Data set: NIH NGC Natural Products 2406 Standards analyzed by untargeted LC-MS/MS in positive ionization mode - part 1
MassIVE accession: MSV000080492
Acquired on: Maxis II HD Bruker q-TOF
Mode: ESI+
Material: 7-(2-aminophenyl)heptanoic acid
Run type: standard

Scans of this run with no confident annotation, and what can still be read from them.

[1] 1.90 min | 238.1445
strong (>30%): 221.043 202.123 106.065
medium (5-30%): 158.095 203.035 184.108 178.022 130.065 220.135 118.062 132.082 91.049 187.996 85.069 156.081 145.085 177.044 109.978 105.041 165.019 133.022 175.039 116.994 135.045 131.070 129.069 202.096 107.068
Tentative composition C13H20NO3+.
Fragment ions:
106.065 = C7H8N+ (loss of C6H12O3)
129.069 = C10H9+ (loss of C3H11NO3)
130.065 = C9H8N+ (loss of C4H12O3)
132.082 = C9H10N+ (loss of C4H10O3)
135.045 = C8H7O2+ (loss of C5H13NO)
145.085 = C7H13O3+ (loss of C6H7N)
156.081 = C11H10N+ (loss of C2H10O3)
158.095 = C11H12N+ (loss of C2H8O3)
202.123 = C13H16NO+ (loss of 2 H2O)
220.135 = C13H18NO2+ (loss of H2O)

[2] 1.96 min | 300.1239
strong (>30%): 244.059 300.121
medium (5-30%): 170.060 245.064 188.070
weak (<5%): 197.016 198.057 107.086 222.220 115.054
Tentative composition C17H18NO4+.
Fragment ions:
170.060 = C11H8NO+ (loss of C6H10O3)
188.070 = C11H10NO2+ (loss of C6H8O2)
244.059 = C13H10NO4+ (loss of C4H8)
300.121 = C17H18NO4+ (precursor)

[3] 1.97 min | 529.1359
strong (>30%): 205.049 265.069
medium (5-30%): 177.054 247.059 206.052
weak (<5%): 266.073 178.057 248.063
[M+H]+ of C26H24O12; probably O=C(OC1C(c2c(O)cc(O)c(C(=O)c3ccc(O)cc3)c2O)OC(CO)C(O)C1O)c1ccc(O)cc1 or a near isomer. Class: Organooxygen compounds. This scan alone may not settle the call.
Structure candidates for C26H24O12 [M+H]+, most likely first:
0.30 O=C(OC1C(c2c(O)cc(O)c(C(=O)c3ccc(O)cc3)c2O)OC(CO)C(O)C1O)c1ccc(O)cc1
0.70 other
Fragment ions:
177.054 = C10H9O3+
205.049 = C11H9O4+
247.059 = C13H11O5+
265.069 = C13H13O6+

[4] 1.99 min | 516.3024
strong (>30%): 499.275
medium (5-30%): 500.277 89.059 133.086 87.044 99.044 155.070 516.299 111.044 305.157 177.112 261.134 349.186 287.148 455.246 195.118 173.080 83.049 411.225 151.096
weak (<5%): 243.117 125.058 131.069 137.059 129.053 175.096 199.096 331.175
Ion C22H46NO12+, likely [M+NH4]+ of C22H42O12; structure open.
Structure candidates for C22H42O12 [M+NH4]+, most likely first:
0.46 OCCOCCOCCOCCOC1COC2C(OCCOCCOCCOCCO)COC12
0.07 O=C(CCCCC(=O)OCCOCCOCCOCCO)OCCOCCOCCOCCO
0.47 other
Fragment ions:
83.049 = C5H7O+
87.044 = C4H7O2+
89.059 = C4H9O2+
99.044 = C5H7O2+
111.044 = C6H7O2+
125.058 = C7H9O2+
131.069 = C6H11O3+
133.086 = C6H13O3+
137.059 = C8H9O2+
151.096 = C6H15O4+
155.070 = C8H11O3+
173.080 = C8H13O4+
177.112 = C8H17O4+
195.118 = C15H15+
243.117 = C19H15+
261.134 = C12H21O6+
411.225 = C18H35O10+ (loss of C4H11NO2)
455.246 = C20H39O11+ (loss of C2H7NO)
499.275 = C22H43O12+ (loss of NH3)
516.299 = C22H46NO12+ (precursor)

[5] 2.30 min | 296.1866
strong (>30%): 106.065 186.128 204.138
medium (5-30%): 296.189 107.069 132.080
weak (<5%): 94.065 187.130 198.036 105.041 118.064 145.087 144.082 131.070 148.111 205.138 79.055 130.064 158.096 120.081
Ion C16H26NO4+, likely [M+H]+ of C16H25NO4; structure open.
Fragment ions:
94.065 = C6H8N+
106.065 = C7H8N+ (loss of C9H18O4)
118.064 = C8H8N+ (loss of C8H18O4)
131.070 = C6H11O3+ (loss of C10H15NO)
132.080 = C9H10N+ (loss of C7H16O4)
144.082 = C10H10N+ (loss of C6H16O4)
145.087 = C7H13O3+ (loss of C9H13NO)
186.128 = C13H16N+ (loss of C3H10O4)
204.138 = C13H18NO+ (loss of C3H8O3)
296.189 = C16H26NO4+ (precursor)

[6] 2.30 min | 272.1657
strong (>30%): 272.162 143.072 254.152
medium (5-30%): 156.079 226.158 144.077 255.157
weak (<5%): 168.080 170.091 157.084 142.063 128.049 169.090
Tentative composition C17H22NO2+.
Fragment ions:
168.080 = C12H10N+ (loss of C5H12O2)
226.158 = C16H20N+ (loss of CH2O2)
254.152 = C17H20NO+ (loss of H2O)
272.162 = C17H22NO2+ (precursor)

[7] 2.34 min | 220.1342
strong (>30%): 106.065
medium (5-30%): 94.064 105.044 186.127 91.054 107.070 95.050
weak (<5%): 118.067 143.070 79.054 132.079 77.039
Ion C13H18NO2+, likely [M+H]+ of C13H17NO2; structure open.
Fragment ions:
91.054 = C7H7+ (loss of C6H11NO2)
94.064 = C6H8N+ (loss of C7H10O2)
95.050 = C6H7O+ (loss of C7H11NO)
106.065 = C7H8N+ (loss of C6H10O2)

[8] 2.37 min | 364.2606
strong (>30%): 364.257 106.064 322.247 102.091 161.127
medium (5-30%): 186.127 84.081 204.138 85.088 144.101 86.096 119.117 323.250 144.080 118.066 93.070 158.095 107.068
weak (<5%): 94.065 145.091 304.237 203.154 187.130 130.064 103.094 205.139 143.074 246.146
Tentative composition C20H34N3O3+.
Fragment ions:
84.081 = C5H10N+
86.096 = C5H12N+
93.070 = C7H9+
94.065 = C6H8N+
102.091 = C5H12NO+
106.064 = C7H8N+
118.066 = C8H8N+
119.117 = C5H15N2O+
144.080 = C10H10N+
144.101 = C7H14NO2+
158.095 = C11H12N+
161.127 = C7H17N2O2+
186.127 = C13H16N+ (loss of C7H18N2O3)
203.154 = C13H19N2+ (loss of C7H15NO3)
204.138 = C13H18NO+ (loss of C7H16N2O2)
304.237 = C18H30N3O+ (loss of C2H4O2)
322.247 = C18H32N3O2+ (loss of C2H2O)
364.257 = C20H34N3O3+ (precursor)

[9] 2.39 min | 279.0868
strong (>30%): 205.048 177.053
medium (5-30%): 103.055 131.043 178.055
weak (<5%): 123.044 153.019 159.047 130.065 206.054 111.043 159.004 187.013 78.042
Ion C14H15O6+, likely [M+H]+ of C14H14O6; structure open.
Fragment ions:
103.055 = C8H7+ (loss of C6H8O6)
123.044 = C7H7O2+ (loss of C7H8O4)
153.019 = C7H5O4+ (loss of C7H10O2)
177.053 = C10H9O3+ (loss of C4H6O3)
205.048 = C11H9O4+ (loss of C3H6O2)

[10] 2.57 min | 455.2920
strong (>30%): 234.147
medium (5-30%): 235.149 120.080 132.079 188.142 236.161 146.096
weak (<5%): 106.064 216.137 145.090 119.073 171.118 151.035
Tentative composition C27H39N2O4+.
Fragment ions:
106.064 = C7H8N+
120.080 = C8H10N+
132.079 = C9H10N+
146.096 = C10H12N+
188.142 = C13H18N+
234.147 = C14H20NO2+

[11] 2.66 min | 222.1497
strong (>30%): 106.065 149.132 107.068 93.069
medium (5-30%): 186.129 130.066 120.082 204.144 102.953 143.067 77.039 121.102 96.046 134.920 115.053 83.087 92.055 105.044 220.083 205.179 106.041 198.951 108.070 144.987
Tentative composition C13H20NO2+.
Fragment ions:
77.039 = C6H5+ (loss of C7H15NO2)
83.087 = C6H11+ (loss of C7H9NO2)
93.069 = C7H9+ (loss of C6H11NO2)
96.046 = C5H6NO+ (loss of C8H14O)
106.065 = C7H8N+ (loss of C6H12O2)
115.053 = C9H7+ (loss of C4H13NO2)
120.082 = C8H10N+ (loss of C5H10O2)
121.102 = C9H13+ (loss of C4H7NO2)
149.132 = C11H17+ (loss of C2H3NO2)
186.129 = C13H16N+ (loss of 2 H2O)

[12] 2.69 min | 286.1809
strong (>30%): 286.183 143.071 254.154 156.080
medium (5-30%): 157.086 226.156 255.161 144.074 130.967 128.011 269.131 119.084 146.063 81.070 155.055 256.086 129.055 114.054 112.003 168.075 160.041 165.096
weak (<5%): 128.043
Tentative composition C18H24NO2+.
Structure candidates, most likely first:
0.13 1-(1-methoxycyclohexyl)-2-quinolin-4-ylethanol, COC1(C(O)Cc2ccnc3ccccc23)CCCCC1 as [M+H]+
0.04 Spirotetramat BYI08330-monohydroxy, COC1CCC2(CC1)NC(=O)C(c1cc(C)ccc1C)C2O as [M+H-H2O]+
0.83 other
Fragment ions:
81.070 = C6H9+
114.054 = C5H8NO2+ (loss of C13H16)
119.084 = C9H11+ (loss of C9H13NO2)
156.080 = C11H10N+ (loss of C7H14O2)
160.041 = C9H6NO2+ (loss of C9H18)
254.154 = C17H20NO+ (loss of CH4O)
286.183 = C18H24NO2+ (precursor)

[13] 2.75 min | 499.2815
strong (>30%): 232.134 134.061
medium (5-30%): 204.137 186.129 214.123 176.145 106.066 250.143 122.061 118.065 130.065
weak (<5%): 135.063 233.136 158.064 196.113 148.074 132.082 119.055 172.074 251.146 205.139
Tentative composition C28H39N2O6+.
Fragment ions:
106.066 = C7H8N+
118.065 = C8H8N+
122.061 = C7H8NO+
130.065 = C9H8N+
134.061 = C8H8NO+
176.145 = C12H18N+
186.129 = C13H16N+
204.137 = C13H18NO+
214.123 = C14H16NO+
232.134 = C14H18NO2+
250.143 = C14H20NO3+

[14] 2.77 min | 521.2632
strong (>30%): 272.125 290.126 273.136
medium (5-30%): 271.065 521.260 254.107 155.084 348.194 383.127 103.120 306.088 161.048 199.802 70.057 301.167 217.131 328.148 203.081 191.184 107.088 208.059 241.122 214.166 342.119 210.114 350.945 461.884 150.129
Tentative composition C28H38N2NaO6+. This ion alone may not settle the call.
Fragment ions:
150.129 = C10H16N+
210.114 = C11H16NO3+
217.131 = C11H18N2NaO+
521.260 = C28H38N2NaO6+ (precursor)

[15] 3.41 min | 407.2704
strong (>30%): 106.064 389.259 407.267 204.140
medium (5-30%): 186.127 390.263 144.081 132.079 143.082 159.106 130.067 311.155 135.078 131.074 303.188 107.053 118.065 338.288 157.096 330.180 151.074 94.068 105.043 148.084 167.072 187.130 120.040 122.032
Tentative composition C26H35N2O2+.
Fragment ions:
106.064 = C7H8N+
118.065 = C8H8N+
130.067 = C9H8N+
132.079 = C9H10N+
143.082 = C6H11N2O2+
144.081 = C10H10N+
151.074 = C9H11O2+
157.096 = C7H13N2O2+
186.127 = C13H16N+
204.140 = C13H18NO+
303.188 = C21H23N2+ (loss of C5H12O2)
389.259 = C26H33N2O+ (loss of H2O)
407.267 = C26H35N2O2+ (precursor)

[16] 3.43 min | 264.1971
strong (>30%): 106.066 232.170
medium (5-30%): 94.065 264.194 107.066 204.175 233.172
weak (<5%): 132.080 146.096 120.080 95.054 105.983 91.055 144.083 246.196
Ion C16H26NO2+, likely [M+H]+ of C16H25NO2; structure open.
Structure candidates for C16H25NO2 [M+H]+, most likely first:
0.14 2-ethyl-N-[3-(methoxymethyl)phenyl]hexanamide, CCCCC(CC)C(=O)Nc1cccc(COC)c1
0.06 methyl 10-pyridin-2-yldecanoate, COC(=O)CCCCCCCCCc1ccccn1
0.80 other
Fragment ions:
94.065 = C6H8N+ (loss of C10H18O2)
106.066 = C7H8N+ (loss of C9H18O2)
132.080 = C9H10N+ (loss of C7H16O2)
204.175 = C14H22N+ (loss of C2H4O2)
232.170 = C15H22NO+ (loss of CH4O)
264.194 = C16H26NO2+ (precursor)

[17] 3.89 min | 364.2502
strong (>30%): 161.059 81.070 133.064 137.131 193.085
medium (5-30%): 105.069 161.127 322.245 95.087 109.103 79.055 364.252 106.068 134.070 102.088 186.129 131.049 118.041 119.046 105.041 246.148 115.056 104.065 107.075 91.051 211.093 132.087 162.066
Ion C21H34NO4+, likely [M+NH4]+ of C21H30O4; structure open.
Structure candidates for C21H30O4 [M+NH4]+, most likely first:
0.23 COc1cc(C=CCO)cc(OC)c1OCC=C(C)CCC=C(C)C
0.77 other
Fragment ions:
79.055 = C6H7+
81.070 = C6H9+
95.087 = C7H11+
105.069 = C8H9+
109.103 = C8H13+
131.049 = C9H7O+
133.064 = C9H9O+
137.131 = C10H17+
161.059 = C10H9O2+
186.129 = C13H16N+ (loss of C8H18O4)
193.085 = C11H13O3+ (loss of C10H21NO)
246.148 = C15H20NO2+ (loss of C6H14O2)
364.252 = C21H34NO4+ (precursor)
